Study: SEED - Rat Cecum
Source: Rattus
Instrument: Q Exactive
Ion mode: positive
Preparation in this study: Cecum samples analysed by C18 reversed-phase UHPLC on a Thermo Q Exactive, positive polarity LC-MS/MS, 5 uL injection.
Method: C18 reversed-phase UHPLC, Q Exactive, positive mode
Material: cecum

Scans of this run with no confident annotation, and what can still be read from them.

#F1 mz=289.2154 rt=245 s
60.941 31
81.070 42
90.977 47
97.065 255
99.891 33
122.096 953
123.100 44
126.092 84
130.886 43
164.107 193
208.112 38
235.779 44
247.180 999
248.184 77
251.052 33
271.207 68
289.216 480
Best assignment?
Tentative composition C19H29O2+. This scan alone may not settle the call. Much of the strong signal is not assigned to this ion.

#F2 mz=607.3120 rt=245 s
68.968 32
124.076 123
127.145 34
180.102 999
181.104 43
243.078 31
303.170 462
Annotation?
Tentative composition C33H43N4O7+.
Peaks: 124.076: C7H10NO+; 180.102: C10H14NO2+; 303.170: C17H23N2O3+

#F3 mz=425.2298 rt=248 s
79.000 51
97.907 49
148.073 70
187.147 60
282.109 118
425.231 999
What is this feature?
Tentative composition C24H34NaO5+.

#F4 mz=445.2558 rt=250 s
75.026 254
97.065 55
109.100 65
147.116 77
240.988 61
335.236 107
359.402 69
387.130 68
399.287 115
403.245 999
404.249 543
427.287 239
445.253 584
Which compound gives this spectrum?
Likely formula C24H38O6 ([M+Na]+, ion C24H38NaO6+).

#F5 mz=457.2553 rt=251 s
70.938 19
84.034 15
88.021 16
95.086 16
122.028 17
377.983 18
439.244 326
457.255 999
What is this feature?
Tentative composition C25H38NaO6+.
Peaks: 95.086: C7H11+; 439.244: C25H36NaO5+ (H2O lost); 457.255: C25H38NaO6+ (precursor)

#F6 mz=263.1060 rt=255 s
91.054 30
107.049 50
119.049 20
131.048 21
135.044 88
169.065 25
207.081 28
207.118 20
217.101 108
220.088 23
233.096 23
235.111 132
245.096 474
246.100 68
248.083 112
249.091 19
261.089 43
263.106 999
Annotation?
Likely formula C18H14O2 ([M+H]+, ion C18H15O2+).
Peaks: 91.054: C7H7+; 107.049: C7H7O+; 119.049: C8H7O+; 131.048: C9H7O+; 135.044: C8H7O2+; 169.065: C12H9O+ (C6H6O lost); 207.081: C15H11O+ (C3H4O lost); 217.101: C17H13+ (CH2O2 lost); 233.096: C17H13O+ (CH2O lost); 235.111: C17H15O+ (CO lost); 245.096: C18H13O+ (H2O lost); 248.083: C17H12O2+•; 263.106: C18H15O2+ (precursor)

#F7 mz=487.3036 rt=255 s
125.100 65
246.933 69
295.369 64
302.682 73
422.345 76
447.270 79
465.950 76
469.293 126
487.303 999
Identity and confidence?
Ion formula C27H44NaO6+; adduct and structure open. This scan alone may not settle the call.

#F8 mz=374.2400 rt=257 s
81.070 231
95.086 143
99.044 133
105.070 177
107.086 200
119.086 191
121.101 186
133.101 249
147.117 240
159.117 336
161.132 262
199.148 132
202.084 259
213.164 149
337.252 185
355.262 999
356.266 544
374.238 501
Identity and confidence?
Small ions: 161.132 C12H17+, 159.117 C12H15+, 147.117 C11H15+, 133.101 C10H13+, 121.101 C9H13+, 119.086 C9H11+, 107.086 C8H11+, 105.070 C8H9+, 99.044 C5H7O2+, 95.086 C7H11+, 81.070 C6H9+.
